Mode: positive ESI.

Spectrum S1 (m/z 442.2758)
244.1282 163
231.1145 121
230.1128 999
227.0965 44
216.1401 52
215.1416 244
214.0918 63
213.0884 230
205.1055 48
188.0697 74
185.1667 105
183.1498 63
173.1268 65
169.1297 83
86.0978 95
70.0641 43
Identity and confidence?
Tentative composition C25H36N3O4+. The call may need more than this one scan. (p = 0.54). Retention 106 s.
Annotated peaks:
  70.0641 C4H8N+
  86.0978 C5H12N+
  173.1268 C8H17N2O2+
  183.1498 C10H19N2O+
  185.1667 C10H21N2O+
  188.0697 C11H10NO2+
  213.0884 C9H13N2O4+
  216.1401 C14H18NO+
  230.1128 C9H16N3O4+
  244.1282 C10H18N3O4+

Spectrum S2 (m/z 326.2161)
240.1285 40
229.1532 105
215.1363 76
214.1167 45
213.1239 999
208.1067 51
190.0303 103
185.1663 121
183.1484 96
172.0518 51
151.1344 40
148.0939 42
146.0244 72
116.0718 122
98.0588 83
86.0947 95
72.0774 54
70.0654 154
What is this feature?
Tentative composition C21H28NO2+. This scan alone may not settle the call. Some main peaks are unassigned, so the spectrum may be mixed. Retention 122 s.

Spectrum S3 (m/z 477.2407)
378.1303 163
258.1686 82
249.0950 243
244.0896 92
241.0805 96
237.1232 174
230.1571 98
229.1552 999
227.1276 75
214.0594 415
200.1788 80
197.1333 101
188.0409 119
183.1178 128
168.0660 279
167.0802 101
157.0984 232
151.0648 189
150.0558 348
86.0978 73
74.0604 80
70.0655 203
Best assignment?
C20H37N4O7S+; most likely C20H36N4O7S as [M+H]+. No structure assigned. Class: Polypeptides. This scan alone may not settle the call. (p = 0.85). Retention 125 s.
Annotated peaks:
  70.0655 C4H8N+
  74.0604 C3H8NO+
  86.0978 C5H12N+
  150.0558 C8H8NO2+
  157.0984 C7H13N2O2+
  167.0802 C8H11N2O2+
  168.0660 C8H10NO3+
  183.1178 C14H15+
  197.1333 C15H17+
  214.0594 C11H8N3O2+
  229.1552 C11H21N2O3+
  237.1232 C12H17N2O3+
  258.1686 C13H24NO4+
  378.1303 C14H24N3O7S+
Structure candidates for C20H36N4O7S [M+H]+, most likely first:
  0.07 CCC(C)C(NC(=O)C1CCCN1C(=O)C(CCS(C)=O)NC(=O)C(N)C(C)O)C(=O)O (in silico)
  0.03 CC(C)CC(NC(=O)C1CCCN1C(=O)C(CCS(C)=O)NC(=O)C(N)C(C)O)C(=O)O (in silico)
  0.90 other

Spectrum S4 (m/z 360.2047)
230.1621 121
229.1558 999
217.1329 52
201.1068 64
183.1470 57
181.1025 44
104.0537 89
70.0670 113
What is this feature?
Tentative composition C17H30NO7+. The call may need more than this one scan. Some main peaks are unassigned, so the spectrum may be mixed. Retention 141 s.

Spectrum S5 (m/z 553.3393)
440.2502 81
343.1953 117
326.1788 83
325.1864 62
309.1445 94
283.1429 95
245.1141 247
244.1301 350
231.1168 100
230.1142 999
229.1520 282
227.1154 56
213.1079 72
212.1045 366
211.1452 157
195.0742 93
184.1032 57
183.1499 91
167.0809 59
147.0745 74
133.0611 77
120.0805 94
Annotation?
C26H45N6O7+; most likely C26H44N6O7 as [M+H]+. No structure assigned. This scan alone may not settle the call. (p = 0.81). Retention 142 s.
Annotated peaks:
  120.0805 C8H10N+
  133.0611 C4H9N2O3+
  167.0809 C8H11N2O2+
  183.1499 C10H19N2O+
  211.1452 C11H19N2O2+
  229.1520 C11H21N2O3+
  230.1142 C9H16N3O4+
  244.1301 C10H18N3O4+
  309.1445 C15H21N2O5+
Structure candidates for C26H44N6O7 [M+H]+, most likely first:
  0.30 CC(C)CC(N)C(=O)N1CCCC1C(=O)NC(C(=O)N1CCCC1C(=O)NC(CCC(N)=O)C(=O)O)C(C)C
  0.06 CCC(C)C(N)C(=O)N1CCCC1C(=O)NC(C(=O)N1CCCC1C(=O)NC(CCC(N)=O)C(=O)O)C(C)C (in silico)
  0.64 other

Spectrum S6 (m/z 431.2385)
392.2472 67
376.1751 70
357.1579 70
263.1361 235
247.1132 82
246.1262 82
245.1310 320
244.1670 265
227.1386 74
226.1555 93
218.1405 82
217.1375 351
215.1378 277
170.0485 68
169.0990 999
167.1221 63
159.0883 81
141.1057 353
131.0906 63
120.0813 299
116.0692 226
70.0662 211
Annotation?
Tentative composition C16H31N8O6+. The call may need more than this one scan. (p = 0.73). Retention 146 s.
Annotated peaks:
  70.0662 C4H8N+
  120.0813 C8H10N+
  159.0883 C5H11N4O2+
  169.0990 C8H13N2O2+
  226.1555 C11H20N3O2+
  244.1670 C11H22N3O3+
  246.1262 C13H16N3O2+

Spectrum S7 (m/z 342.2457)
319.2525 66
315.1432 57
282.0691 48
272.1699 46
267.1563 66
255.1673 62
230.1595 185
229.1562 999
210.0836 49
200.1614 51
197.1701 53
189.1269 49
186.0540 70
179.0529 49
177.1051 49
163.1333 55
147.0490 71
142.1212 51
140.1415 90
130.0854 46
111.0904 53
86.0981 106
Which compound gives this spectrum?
Tentative composition C22H32NO2+. This scan alone may not settle the call. (p = 0.63). Retention 148 s.
Annotated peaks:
  86.0981 C5H12N+
  130.0854 C6H12NO2+
  140.1415 C9H18N+
  142.1212 C8H16NO+
  186.0540 C11H8NO2+
  189.1269 C13H17O+
  229.1562 C16H21O+

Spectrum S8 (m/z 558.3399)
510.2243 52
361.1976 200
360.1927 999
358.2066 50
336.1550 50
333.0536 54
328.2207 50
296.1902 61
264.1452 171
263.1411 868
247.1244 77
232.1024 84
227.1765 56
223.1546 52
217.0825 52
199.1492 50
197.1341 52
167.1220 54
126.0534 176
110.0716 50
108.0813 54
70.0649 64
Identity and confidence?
Tentative composition C28H44N7O5+. Another ion of the same compound would help confirm this. (p = 0.83). Retention 173 s.
Annotated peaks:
  70.0649 C4H8N+
  108.0813 C7H10N+
  110.0716 C5H8N3+
  199.1492 C15H19+
  227.1765 C12H23N2O2+
  232.1024 C7H14N5O4+
  247.1244 C17H15N2+
  336.1550 C16H22N3O5+
  358.2066 C15H28N5O5+
  360.1927 C19H26N3O4+

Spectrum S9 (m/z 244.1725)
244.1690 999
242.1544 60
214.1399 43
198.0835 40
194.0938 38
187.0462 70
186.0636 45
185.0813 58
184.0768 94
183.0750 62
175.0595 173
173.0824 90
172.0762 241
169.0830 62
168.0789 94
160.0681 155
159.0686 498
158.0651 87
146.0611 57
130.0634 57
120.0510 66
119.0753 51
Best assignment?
C16H22NO+; most likely C16H21NO as [M+H]+. No structure assigned. Retention 216 s.

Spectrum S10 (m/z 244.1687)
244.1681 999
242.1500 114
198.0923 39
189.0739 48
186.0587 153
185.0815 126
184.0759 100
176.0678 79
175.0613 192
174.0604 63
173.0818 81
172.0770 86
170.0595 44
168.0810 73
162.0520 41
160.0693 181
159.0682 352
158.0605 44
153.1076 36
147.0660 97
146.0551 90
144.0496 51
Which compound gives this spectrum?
C16H22NO+; most likely C16H21NO as [M+H]+. No structure assigned. Retention 218 s.

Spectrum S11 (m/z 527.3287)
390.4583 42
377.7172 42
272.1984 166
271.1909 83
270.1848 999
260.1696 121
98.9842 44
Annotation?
Tentatively Rha-C10-C10, CCCCCCCC(CC(=O)O)OC(=O)CC(CCCCCCC)OC1OC(C)C(O)C(O)C1O or a related isomer (C26H48O9, [M+Na]+). (p = 0.57). Retention 250 s.
Structure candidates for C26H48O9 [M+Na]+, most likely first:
  0.57 Rha-C10-C10, CCCCCCCC(CC(=O)O)OC(=O)CC(CCCCCCC)OC1OC(C)C(O)C(O)C1O
  0.43 other

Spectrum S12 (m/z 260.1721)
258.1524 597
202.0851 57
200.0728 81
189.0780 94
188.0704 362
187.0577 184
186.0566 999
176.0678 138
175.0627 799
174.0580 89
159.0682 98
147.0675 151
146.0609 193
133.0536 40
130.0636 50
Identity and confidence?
Probably not a sample metabolite as such: calcium adduct ion, CaC15H26N+. This scan alone may not settle the call. (p = 0.55). Retention 257 s.

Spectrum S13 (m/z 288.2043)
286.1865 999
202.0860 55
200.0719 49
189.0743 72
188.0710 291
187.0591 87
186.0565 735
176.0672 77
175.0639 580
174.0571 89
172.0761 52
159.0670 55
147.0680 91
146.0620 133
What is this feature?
Probably not a sample metabolite as such: magnesium adduct ion, MgC14H29N2ONa+. (p = 0.58). Retention 291 s.

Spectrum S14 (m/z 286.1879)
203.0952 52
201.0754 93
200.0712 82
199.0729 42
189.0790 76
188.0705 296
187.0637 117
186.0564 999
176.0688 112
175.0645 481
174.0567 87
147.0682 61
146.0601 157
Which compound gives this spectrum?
Probably not a sample metabolite as such: calcium adduct ion, CaC15H29NNa+. (p = 0.79). Retention 305 s.

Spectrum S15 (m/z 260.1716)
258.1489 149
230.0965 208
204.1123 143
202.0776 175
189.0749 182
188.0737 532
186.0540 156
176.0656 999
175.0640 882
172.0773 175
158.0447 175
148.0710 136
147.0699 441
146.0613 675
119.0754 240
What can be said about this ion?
Probably not a sample metabolite as such: calcium adduct ion, CaC15H26N+. This scan alone may not settle the call. (p = 0.70). Retention 333 s.

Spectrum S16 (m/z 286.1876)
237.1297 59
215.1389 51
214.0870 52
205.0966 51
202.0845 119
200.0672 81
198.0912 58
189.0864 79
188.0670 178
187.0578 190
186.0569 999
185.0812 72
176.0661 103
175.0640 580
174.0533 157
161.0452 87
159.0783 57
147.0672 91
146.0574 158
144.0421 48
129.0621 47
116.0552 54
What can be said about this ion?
Probably not a sample metabolite as such: calcium adduct ion, CaC17H28N+. This scan alone may not settle the call. (p = 0.58). Retention 413 s.

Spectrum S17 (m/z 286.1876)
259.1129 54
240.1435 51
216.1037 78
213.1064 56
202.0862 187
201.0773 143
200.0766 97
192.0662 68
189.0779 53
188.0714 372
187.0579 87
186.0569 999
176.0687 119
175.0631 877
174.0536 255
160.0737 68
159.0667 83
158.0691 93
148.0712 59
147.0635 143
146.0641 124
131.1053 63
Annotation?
Probably not a sample metabolite as such: calcium adduct ion, CaC15H29NNa+. (p = 0.79). Retention 434 s.

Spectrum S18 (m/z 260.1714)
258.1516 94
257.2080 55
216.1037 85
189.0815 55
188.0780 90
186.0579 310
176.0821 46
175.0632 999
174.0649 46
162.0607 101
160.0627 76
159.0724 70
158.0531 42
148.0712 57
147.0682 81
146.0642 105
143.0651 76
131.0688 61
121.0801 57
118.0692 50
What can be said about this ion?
Probably not a sample metabolite as such: calcium adduct ion, CaC15H26N+. This scan alone may not settle the call. (p = 0.72). Retention 434 s.

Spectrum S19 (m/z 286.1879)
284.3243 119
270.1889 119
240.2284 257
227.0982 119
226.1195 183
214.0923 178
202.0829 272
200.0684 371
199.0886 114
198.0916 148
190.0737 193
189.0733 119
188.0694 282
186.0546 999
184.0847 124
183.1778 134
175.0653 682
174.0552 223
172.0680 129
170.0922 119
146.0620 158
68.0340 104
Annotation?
Probably not a sample metabolite as such: calcium adduct ion, CaC17H28N+. This scan alone may not settle the call. (p = 0.62). Retention 465 s.

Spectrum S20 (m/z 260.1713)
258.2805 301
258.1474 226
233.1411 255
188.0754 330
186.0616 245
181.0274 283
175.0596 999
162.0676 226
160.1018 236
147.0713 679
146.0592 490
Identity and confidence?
Probably not a sample metabolite as such: calcium adduct ion, CaC15H26N+. This scan alone may not settle the call. (p = 0.68). Retention 473 s.

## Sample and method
Sample origin: Pseudomonas aeruginosa
Acquired on: microTOF LC
Genotype: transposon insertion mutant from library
Strain: PA14
Extract: ethyl acetate/methanol
Title: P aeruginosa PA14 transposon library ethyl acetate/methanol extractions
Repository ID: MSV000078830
